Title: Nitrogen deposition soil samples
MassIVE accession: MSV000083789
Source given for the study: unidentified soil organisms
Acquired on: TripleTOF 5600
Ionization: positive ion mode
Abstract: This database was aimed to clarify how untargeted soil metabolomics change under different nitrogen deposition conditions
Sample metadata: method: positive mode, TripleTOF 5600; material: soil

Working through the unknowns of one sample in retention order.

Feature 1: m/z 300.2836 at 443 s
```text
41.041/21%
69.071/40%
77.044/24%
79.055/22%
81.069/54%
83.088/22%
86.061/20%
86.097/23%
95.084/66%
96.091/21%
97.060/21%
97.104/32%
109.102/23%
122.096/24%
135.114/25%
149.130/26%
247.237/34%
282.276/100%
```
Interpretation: Fragments with one fitting formula: 86.097 C5H12N+, 86.061 C4H8NO+, 79.055 C6H7+, 69.071 C5H9+. Often a marker: 86.097 (leucine or isoleucine immonium); isomers are possible. No confident formula. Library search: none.

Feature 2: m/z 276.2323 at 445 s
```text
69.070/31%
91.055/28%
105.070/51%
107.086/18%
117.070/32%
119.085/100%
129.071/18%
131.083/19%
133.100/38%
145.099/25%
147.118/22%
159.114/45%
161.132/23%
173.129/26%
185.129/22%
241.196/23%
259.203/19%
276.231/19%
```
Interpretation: Best ion formula, uncertain: C18H30NO+. Estimated probability 0.78.
Peaks: 69.070 = C5H9+; 91.055 = C7H7+ loss of C11H23NO; 105.070 = C8H9+ loss of C10H21NO; 107.086 = C8H11+ loss of C10H19NO; 117.070 = C9H9+ loss of C9H21NO; 119.085 = C9H11+ loss of C9H19NO; 129.071 = C10H9+ loss of C8H21NO; 161.132 = C12H17+ loss of C6H13NO; 241.196 = C18H25+ loss of H2O + NH3; 276.231 = C18H30NO+ precursor

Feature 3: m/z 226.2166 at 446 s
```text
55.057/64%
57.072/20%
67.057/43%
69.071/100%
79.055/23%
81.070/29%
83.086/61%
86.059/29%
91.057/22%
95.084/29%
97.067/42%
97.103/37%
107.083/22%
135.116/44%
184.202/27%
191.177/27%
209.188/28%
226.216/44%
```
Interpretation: Ion formula C14H28NO+; adduct and structure open. This scan alone may not settle the call.

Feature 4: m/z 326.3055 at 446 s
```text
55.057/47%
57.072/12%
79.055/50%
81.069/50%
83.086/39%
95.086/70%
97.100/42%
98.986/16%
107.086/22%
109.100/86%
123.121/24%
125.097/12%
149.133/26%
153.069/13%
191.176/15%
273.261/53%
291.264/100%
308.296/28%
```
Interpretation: Ion formula C20H40NO2+; adduct and structure open.

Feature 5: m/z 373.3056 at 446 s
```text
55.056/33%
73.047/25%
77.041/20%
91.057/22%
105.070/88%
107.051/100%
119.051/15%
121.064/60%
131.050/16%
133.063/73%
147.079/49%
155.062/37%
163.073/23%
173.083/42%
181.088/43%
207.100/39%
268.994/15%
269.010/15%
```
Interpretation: Fragments with one fitting formula: 105.070 C8H9+. No confident formula. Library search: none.

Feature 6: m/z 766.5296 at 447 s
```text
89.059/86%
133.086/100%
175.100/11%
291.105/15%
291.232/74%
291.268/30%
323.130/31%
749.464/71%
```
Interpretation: Best ion formula, uncertain: C39H76NO13+. Estimated probability 0.63.
Peaks: 89.059 = C4H9O2+; 133.086 = C6H13O3+; 291.232 = C19H31O2+; 291.268 = C20H35O+; 323.130 = C20H19O4+
Possible structures for C39H72O13 [M+NH4]+ (probability): 30% CCCCCCCCCc1ccc(OCCOCCOCCOCCOCCOCCOCCOCCOCCOCCOCCOCCO)cc1; 70% not listed

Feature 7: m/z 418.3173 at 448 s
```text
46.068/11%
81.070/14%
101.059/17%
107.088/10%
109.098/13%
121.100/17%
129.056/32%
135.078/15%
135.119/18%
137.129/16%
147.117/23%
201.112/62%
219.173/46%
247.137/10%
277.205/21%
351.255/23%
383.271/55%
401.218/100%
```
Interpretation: Best ion formula, uncertain: C22H44NO6+. This scan alone may not settle the call. Some main peaks are unassigned, so the spectrum may be mixed.

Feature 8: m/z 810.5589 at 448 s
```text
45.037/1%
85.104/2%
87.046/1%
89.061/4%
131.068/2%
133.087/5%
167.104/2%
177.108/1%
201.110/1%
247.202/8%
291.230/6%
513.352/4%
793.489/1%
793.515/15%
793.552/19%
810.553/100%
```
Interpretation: Best ion formula, uncertain: C41H80NO14+. This scan alone may not settle the call. Estimated probability 0.78.
Peaks: 89.061 = C4H9O2+; 133.087 = C6H13O3+; 291.230 = C19H31O2+; 810.553 = C41H80NO14+ precursor

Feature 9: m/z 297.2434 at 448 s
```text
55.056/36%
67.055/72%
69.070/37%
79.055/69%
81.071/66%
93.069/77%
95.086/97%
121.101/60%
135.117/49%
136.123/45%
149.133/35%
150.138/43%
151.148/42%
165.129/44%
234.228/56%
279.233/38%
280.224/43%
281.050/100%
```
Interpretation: Ion formula C18H33O3+; adduct and structure open. Some main peaks are unassigned, so the spectrum may be mixed.

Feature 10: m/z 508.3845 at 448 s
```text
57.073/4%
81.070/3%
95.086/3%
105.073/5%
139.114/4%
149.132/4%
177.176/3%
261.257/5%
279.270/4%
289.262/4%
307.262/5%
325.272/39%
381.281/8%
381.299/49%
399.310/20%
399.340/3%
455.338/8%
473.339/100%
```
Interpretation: C26H54NO8+; most likely C26H50O8 as [M+NH4]+. No structure assigned.

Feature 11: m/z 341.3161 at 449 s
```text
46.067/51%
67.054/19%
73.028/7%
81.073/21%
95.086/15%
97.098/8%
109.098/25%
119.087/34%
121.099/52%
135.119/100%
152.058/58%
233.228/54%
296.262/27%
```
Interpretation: Best ion formula, uncertain: C20H41N2O2+. This scan alone may not settle the call.

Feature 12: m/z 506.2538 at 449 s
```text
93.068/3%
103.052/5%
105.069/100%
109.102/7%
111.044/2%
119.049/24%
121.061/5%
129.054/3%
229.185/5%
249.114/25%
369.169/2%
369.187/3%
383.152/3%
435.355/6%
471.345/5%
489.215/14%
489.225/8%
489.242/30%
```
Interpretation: C30H36NO6+; most likely C30H32O6 as [M+NH4]+. No structure assigned. Estimated probability 0.83.
Peaks: 105.069 = C8H9+; 109.102 = C8H13+; 119.049 = C8H7O+; 249.114 = C14H17O4+; 489.225 = C30H33O6+ loss of NH3
Possible structures for C30H32O6 [M+NH4]+ (probability): 10% Cc1ccc(C2OCC(C3OC(c4ccc(C)cc4)OC4COC(c5ccc(C)cc5)OC43)O2)cc1; 90% not listed

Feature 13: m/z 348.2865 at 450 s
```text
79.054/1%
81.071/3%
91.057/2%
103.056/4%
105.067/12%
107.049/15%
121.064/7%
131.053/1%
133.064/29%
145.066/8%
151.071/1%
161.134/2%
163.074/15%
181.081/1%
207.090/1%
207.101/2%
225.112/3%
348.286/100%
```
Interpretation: Best ion formula, uncertain: C20H39NNaO2+. Another ion of the same compound would help confirm this. Estimated probability 0.89.
Peaks: 81.071 = C6H9+; 107.049 = C7H7O+; 121.064 = C8H9O+; 348.286 = C20H39NNaO2+ precursor

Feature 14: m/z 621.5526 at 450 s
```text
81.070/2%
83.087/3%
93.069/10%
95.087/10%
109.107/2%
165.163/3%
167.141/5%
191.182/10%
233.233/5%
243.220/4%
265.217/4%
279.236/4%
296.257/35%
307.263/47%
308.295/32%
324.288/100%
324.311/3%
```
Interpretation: Best ion formula, uncertain: C38H73N2O4+. Estimated probability 0.61.
Peaks: 93.069 = C7H9+; 95.087 = C7H11+; 296.257 = C18H34NO2+; 307.263 = C20H35O2+; 308.295 = C20H38NO+; 324.288 = C20H38NO2+

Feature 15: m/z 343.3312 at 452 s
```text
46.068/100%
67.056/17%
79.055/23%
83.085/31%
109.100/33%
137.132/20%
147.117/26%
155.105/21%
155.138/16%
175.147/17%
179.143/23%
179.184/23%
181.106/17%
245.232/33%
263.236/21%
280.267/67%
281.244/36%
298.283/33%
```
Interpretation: Fragments with one fitting formula: 83.085 C6H11+, 79.055 C6H7+. No confident formula. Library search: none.

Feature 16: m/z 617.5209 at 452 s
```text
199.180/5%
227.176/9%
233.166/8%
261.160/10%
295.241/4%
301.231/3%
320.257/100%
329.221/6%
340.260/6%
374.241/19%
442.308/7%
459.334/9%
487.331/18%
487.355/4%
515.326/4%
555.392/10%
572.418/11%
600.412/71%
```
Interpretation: Best ion formula, uncertain: C36H70N2NaO4+. Estimated probability 0.73.
Peaks: 199.180 = C11H23N2O+; 233.166 = C14H21N2O+

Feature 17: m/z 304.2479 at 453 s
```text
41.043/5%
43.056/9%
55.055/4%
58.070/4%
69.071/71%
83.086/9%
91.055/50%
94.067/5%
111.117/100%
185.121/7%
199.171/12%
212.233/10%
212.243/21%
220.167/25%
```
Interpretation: [M+NH4]+ of C16H30O4, probably 2,2,4-Trimethyl-1,3-pentadienol diisobutyrate, CC(C)C(=O)OCC(C)(C)C(OC(=O)C(C)C)C(C)C. Estimated probability 0.85.
Peaks: 69.071 = C5H9+; 83.086 = C6H11+; 91.055 = C7H7+; 111.117 = C8H15+ loss of C8H19NO4; 199.171 = C12H23O2+ loss of C4H11NO2
Possible structures for C16H30O4 [M+NH4]+ (probability): 85% 2,2,4-Trimethyl-1,3-pentadienol diisobutyrate, CC(C)C(=O)OCC(C)(C)C(OC(=O)C(C)C)C(C)C; 15% not listed

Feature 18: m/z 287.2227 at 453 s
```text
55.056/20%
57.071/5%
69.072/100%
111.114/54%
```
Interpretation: Ion formula C16H31O4+; adduct and structure open. This scan alone may not settle the call. Some main peaks are unassigned, so the spectrum may be mixed.

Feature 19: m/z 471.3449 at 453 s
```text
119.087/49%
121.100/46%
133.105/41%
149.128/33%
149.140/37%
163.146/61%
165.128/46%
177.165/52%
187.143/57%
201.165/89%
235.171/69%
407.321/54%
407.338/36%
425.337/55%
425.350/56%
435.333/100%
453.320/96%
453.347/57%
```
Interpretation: Ion formula C30H47O4+; adduct and structure open. Some main peaks are unassigned, so the spectrum may be mixed.

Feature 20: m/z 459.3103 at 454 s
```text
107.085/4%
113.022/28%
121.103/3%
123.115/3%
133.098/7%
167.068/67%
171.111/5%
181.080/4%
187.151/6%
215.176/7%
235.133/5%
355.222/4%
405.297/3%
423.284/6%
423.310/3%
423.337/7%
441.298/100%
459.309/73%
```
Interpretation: C28H43O5+; most likely C28H42O5 as [M+H]+. No structure assigned. This scan alone may not settle the call. Estimated probability 0.85.
Peaks: 113.022 = C5H5O3+; 235.133 = C14H19O3+; 441.298 = C28H41O4+ loss of H2O; 459.309 = C28H43O5+ precursor
Possible structures for C28H42O5 [M+H]+ (probability): 19% C=C1CCC2C(C)(CC(O)C=C(C)C)C(O)CCC2(C)C1Cc1c(OC)oc(C)c(C)c1=O; 14% candelalide C, C=C1CCC2C3(C)CCC(C(C)(C)O)OC3CCC2(C)C1Cc1c(OC)oc(C)c(C)c1=O; 67% not listed

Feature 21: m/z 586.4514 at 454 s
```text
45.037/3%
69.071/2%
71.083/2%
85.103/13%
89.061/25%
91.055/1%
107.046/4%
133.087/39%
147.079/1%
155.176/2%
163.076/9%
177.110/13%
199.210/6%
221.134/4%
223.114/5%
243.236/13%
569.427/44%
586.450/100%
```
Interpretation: Tentatively CCCCCCCCCCCOCCOCCOCCOCCOCCOCCOCCOCCOCCO or a related isomer (C29H60O10, [M+NH4]+). Estimated probability 0.66.
Peaks: 69.071 = C5H9+; 89.061 = C4H9O2+; 133.087 = C6H13O3+; 163.076 = C10H11O2+; 221.134 = C17H17+; 569.427 = C29H61O10+ loss of NH3; 586.450 = C29H64NO10+ precursor
Possible structures for C29H60O10 [M+NH4]+ (probability): 66% CCCCCCCCCCCOCCOCCOCCOCCOCCOCCOCCOCCOCCO; 34% not listed

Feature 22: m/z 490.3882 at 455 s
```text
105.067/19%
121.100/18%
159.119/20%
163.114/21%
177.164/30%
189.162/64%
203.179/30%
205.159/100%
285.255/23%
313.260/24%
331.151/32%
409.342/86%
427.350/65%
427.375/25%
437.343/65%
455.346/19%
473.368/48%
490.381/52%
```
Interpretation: No confident formula. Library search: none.

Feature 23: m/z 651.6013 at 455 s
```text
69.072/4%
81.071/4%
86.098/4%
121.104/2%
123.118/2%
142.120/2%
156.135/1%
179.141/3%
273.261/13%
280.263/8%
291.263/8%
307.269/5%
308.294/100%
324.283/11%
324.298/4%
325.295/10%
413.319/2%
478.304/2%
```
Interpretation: Best ion formula, uncertain: C40H79N2O4+. This scan alone may not settle the call. Estimated probability 0.73.
Peaks: 280.263 = C18H34NO+; 291.263 = C15H35N2O3+; 308.294 = C20H38NO+

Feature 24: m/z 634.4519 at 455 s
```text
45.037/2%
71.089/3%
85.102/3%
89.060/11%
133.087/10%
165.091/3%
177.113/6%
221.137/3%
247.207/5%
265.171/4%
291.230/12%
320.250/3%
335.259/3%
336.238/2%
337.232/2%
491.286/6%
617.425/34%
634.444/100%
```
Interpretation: Precursor loses NH3 to 617.425. Fragments with one fitting formula: 89.060 C4H9O2+, 85.102 C6H13+. Often a marker: 89.060 (polyethylene glycol unit); isomers are possible. No confident formula. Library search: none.

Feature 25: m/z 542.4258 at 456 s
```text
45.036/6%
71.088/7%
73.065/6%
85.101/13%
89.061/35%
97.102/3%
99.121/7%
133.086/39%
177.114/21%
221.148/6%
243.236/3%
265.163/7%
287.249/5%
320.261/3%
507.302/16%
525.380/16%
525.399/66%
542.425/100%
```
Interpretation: Ion formula C27H60NO9+; adduct and structure open. Class: Organooxygen compounds. This scan alone may not settle the call. Estimated probability 0.98.
Peaks: 73.065 = C4H9O+; 85.101 = C6H13+; 97.102 = C7H13+; 133.086 = C6H13O3+; 265.163 = C12H25O6+; 525.399 = C27H57O9+ loss of NH3; 542.425 = C27H60NO9+ precursor
